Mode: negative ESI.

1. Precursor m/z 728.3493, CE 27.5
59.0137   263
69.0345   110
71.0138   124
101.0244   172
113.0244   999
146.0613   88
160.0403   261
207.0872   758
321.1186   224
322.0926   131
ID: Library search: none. Ranked ion formulas (unconfirmed): C35H54NO15- 0.80. Assuming C35H54NO15-: peaks explained: 322.0926 C15H16NO7-, 321.1186 C13H21O9-, 207.0872 C8H15O6-, 160.0403 C9H6NO2-, 146.0613 C9H8NO-, 113.0244 C5H5O3-, 101.0244 C4H5O3-, 71.0138 C3H3O2-, 69.0345 C4H5O-, 59.0137 C2H3O2-.

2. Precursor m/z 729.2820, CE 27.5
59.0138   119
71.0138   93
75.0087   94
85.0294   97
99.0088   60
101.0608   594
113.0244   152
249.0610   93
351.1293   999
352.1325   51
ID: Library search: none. Ranked ion formulas (unconfirmed): C30H49O20- 0.83; C41H46O10P- 0.14. Assuming C30H49O20-: main product ions: 351.1293 C14H23O10-, 249.0610 C9H13O8-, 113.0244 C5H5O3-, 101.0608 C5H9O2-, 99.0088 C4H3O3-, 85.0294 C4H5O2-, 75.0087 C2H3O3-, 71.0138 C3H3O2-, 59.0138 C2H3O2-.

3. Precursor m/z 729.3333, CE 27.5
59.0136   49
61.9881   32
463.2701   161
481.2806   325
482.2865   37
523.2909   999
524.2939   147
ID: C35H53O16-; most likely C35H54O16 as [M-H]-. No structure assigned. Likely class: Prenol lipids. Confidence 0.83.
Peaks:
- 523.2909: C28H43O9-
- 481.2806: C26H41O8-
- 463.2701: C26H39O7-
- 59.0136: C2H3O2-

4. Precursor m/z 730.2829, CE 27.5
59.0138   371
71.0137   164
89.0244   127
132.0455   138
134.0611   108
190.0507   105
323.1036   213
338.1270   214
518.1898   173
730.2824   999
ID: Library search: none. Ranked ion formulas (unconfirmed): C35H44N3O14- 0.17. Small ions: 89.0244 C3H5O3-, 71.0137 C3H3O2-, 59.0138 C2H3O2-. Possible markers: 89.0244 (lactate).

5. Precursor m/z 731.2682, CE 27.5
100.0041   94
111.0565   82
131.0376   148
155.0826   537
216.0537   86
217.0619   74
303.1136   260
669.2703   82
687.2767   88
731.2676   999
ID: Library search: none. No confident formula. Losses from the precursor: CO2 to 687.2767. Small ions: 155.0826 C7H11N2O2-, 111.0565 C5H7N2O-, 100.0041 C3H2NO3-.

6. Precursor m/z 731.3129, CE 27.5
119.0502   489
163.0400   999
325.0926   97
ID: Best ion formula, uncertain: C34H51O17-. Confidence 0.66.
Peaks:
- 325.0926: C15H17O8-
- 163.0400: C9H7O3-
- 119.0502: C8H7O-

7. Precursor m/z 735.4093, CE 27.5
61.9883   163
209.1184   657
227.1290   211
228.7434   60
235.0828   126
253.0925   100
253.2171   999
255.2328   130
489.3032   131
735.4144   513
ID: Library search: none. No confident formula.

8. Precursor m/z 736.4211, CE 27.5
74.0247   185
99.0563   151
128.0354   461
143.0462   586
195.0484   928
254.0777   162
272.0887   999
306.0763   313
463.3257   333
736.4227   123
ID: Best ion formula, uncertain: C38H62N3O9S-. Confidence 0.60.
Peaks:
- 736.4227: C38H62N3O9S- precursor
- 463.3257: C28H47O3S-
- 272.0887: C10H14N3O6-
- 254.0777: C10H12N3O5-
- 195.0484: C10H11O2S-
- 143.0462: C5H7N2O3-
- 128.0354: C5H6NO3-
- 99.0563: C4H7N2O-
- 74.0247: C2H4NO2-

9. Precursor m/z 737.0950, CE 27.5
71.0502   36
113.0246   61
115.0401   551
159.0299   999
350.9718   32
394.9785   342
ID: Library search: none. No confident formula. Small ions: 159.0299 C6H7O5-, 115.0401 C5H7O3-, 113.0246 C5H5O3-.

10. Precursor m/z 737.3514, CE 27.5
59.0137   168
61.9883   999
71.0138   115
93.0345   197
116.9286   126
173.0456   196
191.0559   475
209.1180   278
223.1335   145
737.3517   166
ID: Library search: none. No confident formula. Small ions: 173.0456 C7H9O5-, 93.0345 C6H5O-, 71.0138 C3H3O2-, 59.0137 C2H3O2-. Possible markers: 93.0345 (phenolate).

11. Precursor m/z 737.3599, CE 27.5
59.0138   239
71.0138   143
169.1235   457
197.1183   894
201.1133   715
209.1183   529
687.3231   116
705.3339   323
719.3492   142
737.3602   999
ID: Best ion formula, uncertain: C34H57O17-. Confidence 0.63.
Peaks:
- 737.3602: C34H57O17- precursor
- 719.3492: C34H55O16-
- 705.3339: C33H53O16-
- 687.3231: C33H51O15-
- 209.1183: C12H17O3-
- 201.1133: C10H17O4-
- 197.1183: C11H17O3-
- 169.1235: C10H17O2-
- 71.0138: C3H3O2-
- 59.0138: C2H3O2-

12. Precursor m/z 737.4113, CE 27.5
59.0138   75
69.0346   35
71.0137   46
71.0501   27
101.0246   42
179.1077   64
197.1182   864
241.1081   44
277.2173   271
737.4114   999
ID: C39H61O13-; most likely C39H62O13 as [M-H]-. No structure assigned. Confidence 0.77.
Peaks:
- 737.4114: C39H61O13- precursor
- 277.2173: C18H29O2-
- 241.1081: C12H17O5-
- 197.1182: C11H17O3-
- 179.1077: C11H15O2-
- 101.0246: C4H5O3-
- 71.0137: C3H3O2-
- 69.0346: C4H5O-
- 59.0138: C2H3O2-

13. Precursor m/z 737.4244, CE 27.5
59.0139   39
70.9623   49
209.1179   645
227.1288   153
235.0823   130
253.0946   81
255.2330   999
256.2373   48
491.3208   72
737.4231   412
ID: Best ion formula, uncertain: C36H66O13P-.
Peaks:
- 737.4231: C36H66O13P- precursor
- 255.2330: C16H31O2-
- 235.0823: C9H15O7-
- 227.1288: C12H19O4-
- 209.1179: C12H17O3-

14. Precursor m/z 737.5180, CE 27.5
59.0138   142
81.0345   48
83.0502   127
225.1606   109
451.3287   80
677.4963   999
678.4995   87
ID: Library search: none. No confident formula. Losses from the precursor: C2H4O2 to 677.4963. Small ions: 83.0502 C5H7O-, 59.0138 C2H3O2-.

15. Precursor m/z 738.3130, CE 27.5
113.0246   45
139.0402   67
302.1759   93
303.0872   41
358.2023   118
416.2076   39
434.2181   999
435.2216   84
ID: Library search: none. Ranked ion formulas (unconfirmed): C39H48NO13- 0.61. If right, neutral C39H49NO13, [M-H]-. Assuming C39H48NO13-: fragment formulas: 434.2181 C23H32NO7-, 358.2023 C21H28NO4-, 303.0872 C16H15O6-, 302.1759 C18H24NO3-, 139.0402 C7H7O3-, 113.0246 C5H5O3-.

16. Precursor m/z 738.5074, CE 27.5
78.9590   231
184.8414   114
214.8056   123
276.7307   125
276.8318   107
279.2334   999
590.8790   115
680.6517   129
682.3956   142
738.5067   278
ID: Likely the lipid PE 36:4 (C41H74NO8P, [M-H]-). Confidence 0.82.
Peaks:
- 738.5067: C41H73NO8P- precursor
- 279.2334: C18H31O2-
- 78.9590: O3P-

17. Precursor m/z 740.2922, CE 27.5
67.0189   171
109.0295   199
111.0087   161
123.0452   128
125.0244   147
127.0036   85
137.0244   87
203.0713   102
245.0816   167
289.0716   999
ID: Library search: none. Ranked ion formulas (unconfirmed): C38H46NO14- 0.67. If right, neutral C38H47NO14, [M-H]-. Assuming C38H46NO14-: fragments: 289.0716 C15H13O6-, 245.0816 C14H13O4-, 203.0713 C12H11O3-, 137.0244 C7H5O3-, 127.0036 C5H3O4-, 125.0244 C6H5O3-, 123.0452 C7H7O2-, 111.0087 C5H3O3-, 109.0295 C6H5O2-, 67.0189 C4H3O-.

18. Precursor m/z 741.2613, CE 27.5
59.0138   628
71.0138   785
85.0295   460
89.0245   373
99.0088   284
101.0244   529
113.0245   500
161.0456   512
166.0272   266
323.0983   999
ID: [M-H]- of C34H46O18; a weak lead is COc1cc(C2OCC3C(c4cc(OC)c(OC5OC(COC6OC(CO)C(O)C(O)C6O)C(O)C(O)C5O)c(OC)c4)OCC23)cc(OC)c1O or something close to it. Confidence 0.52.
Peaks:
- 323.0983: C12H19O10-
- 166.0272: C8H6O4-•
- 161.0456: C6H9O5-
- 113.0245: C5H5O3-
- 101.0244: C4H5O3-
- 99.0088: C4H3O3-
- 89.0245: C3H5O3-
- 85.0295: C4H5O2-
- 71.0138: C3H3O2-
- 59.0138: C2H3O2-
Structure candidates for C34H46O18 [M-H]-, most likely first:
- COc1cc(C2OCC3C(c4cc(OC)c(OC5OC(COC6OC(CO)C(O)C(O)C6O)C(O)C(O)C5O)c(OC)c4)OCC23)cc(OC)c1O, p=0.26
- something else, p=0.74

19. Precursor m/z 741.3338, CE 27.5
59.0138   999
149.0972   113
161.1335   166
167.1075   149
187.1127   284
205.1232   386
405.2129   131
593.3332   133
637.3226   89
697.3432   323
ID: C36H53O16-; most likely C36H54O16 as [M-H]-. No structure assigned. Confidence 0.83.
Peaks:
- 697.3432: C35H53O14-
- 637.3226: C33H49O12-
- 593.3332: C32H49O10-
- 405.2129: C19H33O9-
- 205.1232: C13H17O2-
- 187.1127: C13H15O-
- 167.1075: C10H15O2-
- 161.1335: C12H17-
- 149.0972: C10H13O-
- 59.0138: C2H3O2-

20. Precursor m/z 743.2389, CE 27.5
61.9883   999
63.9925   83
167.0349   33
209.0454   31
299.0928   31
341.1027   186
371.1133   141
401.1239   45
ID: Best ion formula, uncertain: C33H43O19-. Much of the strong signal is not assigned to this ion.

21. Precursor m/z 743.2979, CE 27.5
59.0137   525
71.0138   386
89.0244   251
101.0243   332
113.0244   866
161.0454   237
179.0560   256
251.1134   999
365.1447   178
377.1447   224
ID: Best ion formula, uncertain: C31H51O20-. Confidence 0.55.
Peaks:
- 377.1447: C16H25O10-
- 365.1447: C15H25O10-
- 251.1134: C10H19O7-
- 179.0560: C6H11O6-
- 161.0454: C6H9O5-
- 113.0244: C5H5O3-
- 101.0243: C4H5O3-
- 89.0244: C3H5O3-
- 71.0138: C3H3O2-
- 59.0137: C2H3O2-

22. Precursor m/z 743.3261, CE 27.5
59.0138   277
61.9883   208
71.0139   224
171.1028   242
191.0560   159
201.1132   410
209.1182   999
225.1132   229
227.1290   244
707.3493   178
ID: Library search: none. No confident formula. Losses from the precursor: HCl to 707.3493. Small ions: 171.1028 C9H15O3-, 71.0139 C3H3O2-, 59.0138 C2H3O2-.

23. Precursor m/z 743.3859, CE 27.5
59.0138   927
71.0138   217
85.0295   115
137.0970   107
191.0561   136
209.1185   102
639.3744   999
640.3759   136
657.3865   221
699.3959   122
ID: Best ion formula, uncertain: C37H59O15-. Confidence 0.84.
Peaks:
- 699.3959: C36H59O13-
- 657.3865: C34H57O12-
- 639.3744: C34H55O11-
- 209.1185: C12H17O3-
- 191.0561: C7H11O6-
- 137.0970: C9H13O-
- 85.0295: C4H5O2-
- 71.0138: C3H3O2-
- 59.0138: C2H3O2-

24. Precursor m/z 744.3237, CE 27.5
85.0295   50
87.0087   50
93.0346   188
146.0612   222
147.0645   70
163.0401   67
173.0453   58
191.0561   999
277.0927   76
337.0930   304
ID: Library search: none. Ranked ion formulas (unconfirmed): C38H50NO14- 0.62. If right, neutral C38H51NO14, [M-H]-. Assuming C38H50NO14-: fragments: 337.0930 C16H17O8-, 277.0927 C11H17O8-, 191.0561 C7H11O6-, 173.0453 C7H9O5-, 163.0401 C9H7O3-, 146.0612 C9H8NO-, 93.0346 C6H5O-, 87.0087 C3H3O3-, 85.0295 C4H5O2-.

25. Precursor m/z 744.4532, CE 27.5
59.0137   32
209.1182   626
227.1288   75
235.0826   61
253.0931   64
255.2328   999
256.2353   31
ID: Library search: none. Ranked ion formulas (unconfirmed): C38H66NO13- 0.84. Assuming C38H66NO13-: fragment formulas: 255.2328 C16H31O2-, 253.0931 C9H17O8-, 235.0826 C9H15O7-, 227.1288 C12H19O4-, 209.1182 C12H17O3-.

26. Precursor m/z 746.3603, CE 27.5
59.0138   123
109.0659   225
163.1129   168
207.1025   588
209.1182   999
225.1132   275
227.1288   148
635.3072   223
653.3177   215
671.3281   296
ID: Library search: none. Ranked ion formulas (unconfirmed): C35H56NO16- 0.84; C48H48N3O5- 0.14. Assuming C35H56NO16-: main product ions: 671.3281 C33H51O14-, 653.3177 C33H49O13-, 635.3072 C33H47O12-, 227.1288 C12H19O4-, 225.1132 C12H17O4-, 209.1182 C12H17O3-, 207.1025 C12H15O3-, 163.1129 C11H15O-, 109.0659 C7H9O-, 59.0138 C2H3O2-. Losses from the precursor: C2H5NO2 to 671.3281.

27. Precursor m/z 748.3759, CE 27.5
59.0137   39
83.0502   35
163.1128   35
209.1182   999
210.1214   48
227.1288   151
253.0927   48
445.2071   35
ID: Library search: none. Ranked ion formulas (unconfirmed): C35H58NO16- 0.90. Assuming C35H58NO16-: main product ions: 253.0927 C9H17O8-, 227.1288 C12H19O4-, 209.1182 C12H17O3-.

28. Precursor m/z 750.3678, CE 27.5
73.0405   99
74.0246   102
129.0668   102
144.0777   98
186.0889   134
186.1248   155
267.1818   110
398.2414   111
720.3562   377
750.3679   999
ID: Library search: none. No confident formula. Losses from the precursor: CH2O to 720.3562. Small ions: 144.0777 C5H10N3O2-, 129.0668 C5H9N2O2-, 74.0246 C2H4NO2-, 73.0405 C2H5N2O-. Possible markers: 74.0246 (glycinate).

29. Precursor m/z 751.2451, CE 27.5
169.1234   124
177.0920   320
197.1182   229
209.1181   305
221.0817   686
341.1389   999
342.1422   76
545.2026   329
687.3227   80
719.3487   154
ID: Best ion formula, uncertain: C35H43O18-. Confidence 0.58.
Peaks:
- 545.2026: C28H33O11-
- 341.1389: C20H21O5-
- 221.0817: C12H13O4-
- 209.1181: C12H17O3-
- 197.1182: C11H17O3-
- 177.0920: C11H13O2-
- 169.1234: C10H17O2-

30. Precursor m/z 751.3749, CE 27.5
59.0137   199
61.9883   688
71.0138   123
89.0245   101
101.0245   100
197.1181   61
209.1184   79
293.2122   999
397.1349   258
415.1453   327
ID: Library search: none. Ranked ion formulas (unconfirmed): C48H51N2O6- 0.38. Small ions: 101.0245 C4H5O3-, 89.0245 C3H5O3-, 71.0138 C3H3O2-, 59.0137 C2H3O2-.

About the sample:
Species named by the depositors: Stemona japonica
MS platform: Q Exactive
Title: Reference metabolome of Stemona japonica, several tissues, redundant spectra removed
